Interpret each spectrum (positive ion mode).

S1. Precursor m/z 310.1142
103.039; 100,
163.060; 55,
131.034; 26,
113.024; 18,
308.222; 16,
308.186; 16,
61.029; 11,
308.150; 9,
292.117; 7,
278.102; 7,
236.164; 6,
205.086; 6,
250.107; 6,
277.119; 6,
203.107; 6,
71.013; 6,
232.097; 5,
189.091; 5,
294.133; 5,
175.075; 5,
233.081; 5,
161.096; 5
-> C11H20NO9+; most likely C11H16O9 as [M+NH4]+. No structure assigned. Eluted at 4.6 min.
Fragment ions: 61.029: C2H5O2+ | 71.013: C3H3O2+ | 103.039: C4H7O3+ | 113.024: C5H5O3+ | 131.034: C5H7O4+ | 163.060: C6H11O5+

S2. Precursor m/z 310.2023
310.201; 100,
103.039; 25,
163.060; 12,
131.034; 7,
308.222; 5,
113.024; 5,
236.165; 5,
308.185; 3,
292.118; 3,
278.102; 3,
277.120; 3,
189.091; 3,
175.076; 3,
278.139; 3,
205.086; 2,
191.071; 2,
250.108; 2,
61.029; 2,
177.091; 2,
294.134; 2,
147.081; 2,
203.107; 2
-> Tentative composition C17H28NO4+. Eluted at 4.6 min.
Fragment ions: 61.029: C2H5O2+ | 103.039: C4H7O3+ | 113.024: C5H5O3+ | 131.034: C5H7O4+ | 147.081: C10H11O+ | 177.091: C11H13O2+ | 236.165: C14H22NO2+ (loss of C3H6O2) | 310.201: C17H28NO4+ precursor

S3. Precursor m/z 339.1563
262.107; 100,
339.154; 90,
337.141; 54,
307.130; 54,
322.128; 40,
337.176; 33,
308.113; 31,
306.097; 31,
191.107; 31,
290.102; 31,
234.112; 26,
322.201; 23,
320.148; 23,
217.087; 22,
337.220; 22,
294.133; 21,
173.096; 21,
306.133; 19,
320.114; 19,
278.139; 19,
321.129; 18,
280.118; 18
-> C16H23N2O6+; most likely C16H19NO6 as [M+NH4]+. No structure assigned. Eluted at 4.6 min.
Fragment ions: 173.096: C12H13O+ | 191.107: C12H15O2+ | 217.087: C13H13O3+ | 234.112: C13H16NO3+ | 262.107: C14H16NO4+ (loss of C2H7NO2) | 278.139: C15H20NO4+ (loss of CH3NO2) | 280.118: C14H18NO5+ (loss of C2H5NO) | 290.102: C15H16NO5+ (loss of CH7NO) | 294.133: C15H20NO5+ (loss of CH3NO) | 307.130: C15H19N2O5+ (loss of CH4O) | 308.113: C15H18NO6+ (loss of CH5N) | 322.128: C16H20NO6+ (loss of NH3) | 339.154: C16H23N2O6+ precursor

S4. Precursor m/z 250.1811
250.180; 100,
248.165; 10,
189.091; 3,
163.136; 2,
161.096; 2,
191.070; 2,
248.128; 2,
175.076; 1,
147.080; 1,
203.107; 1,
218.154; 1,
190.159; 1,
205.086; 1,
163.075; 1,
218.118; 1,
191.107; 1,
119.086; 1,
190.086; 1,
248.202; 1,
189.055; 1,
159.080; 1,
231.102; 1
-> Ion formula C15H24NO2+; adduct and structure open. Eluted at 4.6 min.

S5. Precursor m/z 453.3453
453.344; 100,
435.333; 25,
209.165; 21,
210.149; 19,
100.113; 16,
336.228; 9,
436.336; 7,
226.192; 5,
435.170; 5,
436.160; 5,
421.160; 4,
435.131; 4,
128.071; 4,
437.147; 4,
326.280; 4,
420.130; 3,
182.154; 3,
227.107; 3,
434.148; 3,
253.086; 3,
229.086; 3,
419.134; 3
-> Tentative composition C24H45N4O4+. Eluted at 4.7 min.
Fragment ions: 100.113: C6H14N+ | 128.071: C6H10NO2+ | 182.154: C11H20NO+ | 209.165: C12H21N2O+ | 210.149: C12H20NO2+ | 226.192: C12H24N3O+ | 227.107: C15H15O2+ | 229.086: C14H13O3+ | 326.280: C18H36N3O2+ | 336.228: C18H30N3O3+ | 435.333: C24H43N4O3+ (loss of H2O) | 453.344: C24H45N4O4+ precursor

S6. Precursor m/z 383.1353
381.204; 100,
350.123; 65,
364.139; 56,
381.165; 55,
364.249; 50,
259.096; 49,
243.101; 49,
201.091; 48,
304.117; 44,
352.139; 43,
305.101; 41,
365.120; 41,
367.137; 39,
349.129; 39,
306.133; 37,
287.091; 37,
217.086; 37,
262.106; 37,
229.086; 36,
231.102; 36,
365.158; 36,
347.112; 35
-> Tentative composition C18H23O9+. Eluted at 4.7 min.
Fragment ions: 201.091: C13H13O2+ | 217.086: C13H13O3+ | 229.086: C14H13O3+ | 231.102: C14H15O3+ | 243.101: C15H15O3+ | 259.096: C15H15O4+ | 287.091: C16H15O5+ (loss of C2H8O4) | 304.117: C13H20O8+• | 347.112: C18H19O7+ (loss of 2 H2O)

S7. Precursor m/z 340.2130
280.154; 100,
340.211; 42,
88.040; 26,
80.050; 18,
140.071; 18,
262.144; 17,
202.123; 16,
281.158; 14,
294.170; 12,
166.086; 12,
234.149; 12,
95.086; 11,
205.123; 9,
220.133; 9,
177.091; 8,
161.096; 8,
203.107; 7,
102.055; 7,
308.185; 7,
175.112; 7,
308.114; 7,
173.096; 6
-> C18H30NO5+; most likely C18H29NO5 as [M+H]+. No structure assigned. Eluted at 4.7 min.
Fragment ions: 80.050: C5H6N+ | 88.040: C3H6NO2+ | 95.086: C7H11+ | 102.055: C4H8NO2+ | 140.071: C7H10NO2+ | 161.096: C11H13O+ | 166.086: C9H12NO2+ | 173.096: C12H13O+ | 175.112: C12H15O+ | 177.091: C11H13O2+ | 205.123: C13H17O2+ | 220.133: C13H18NO2+ | 234.149: C14H20NO2+ | 262.144: C15H20NO3+ (loss of C3H10O2) | 280.154: C15H22NO4+ (loss of C3H8O) | 294.170: C16H24NO4+ (loss of C2H6O) | 308.185: C17H26NO4+ (loss of CH4O) | 340.211: C18H30NO5+ precursor

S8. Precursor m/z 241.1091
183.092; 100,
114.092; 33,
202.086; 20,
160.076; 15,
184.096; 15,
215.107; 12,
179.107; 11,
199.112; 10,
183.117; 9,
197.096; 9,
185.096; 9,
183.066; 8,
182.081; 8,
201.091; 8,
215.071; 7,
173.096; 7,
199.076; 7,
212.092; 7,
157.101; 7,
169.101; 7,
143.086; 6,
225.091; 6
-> Tentatively Imazodan, O=C1CCC(c2ccc(-n3ccnc3)cc2)=NN1 (C13H12N4O, [M+H]+). Eluted at 4.7 min.
Ranked candidates for C13H12N4O [M+H]+: Imazodan, O=C1CCC(c2ccc(-n3ccnc3)cc2)=NN1 (0.56) | something else (0.44)
Fragment ions: 143.086: C11H11+ (loss of C2H2N4O) | 160.076: C10H10NO+ (loss of C3H3N3) | 183.066: C10H7N4+ (loss of C3H6O) | 183.092: C12H11N2+ (loss of CH2N2O) | 202.086: C10H10N4O+• | 215.107: C12H13N3O+•

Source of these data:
Listed for the study as a whole: Synechococcus, environmental samples
Mass spectrometer: Q Exactive HF-X
Preparation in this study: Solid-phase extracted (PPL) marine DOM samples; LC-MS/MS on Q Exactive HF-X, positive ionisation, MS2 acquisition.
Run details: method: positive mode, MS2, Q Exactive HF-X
Data set: DOM Interlab-LCMS 2021 - lab 18
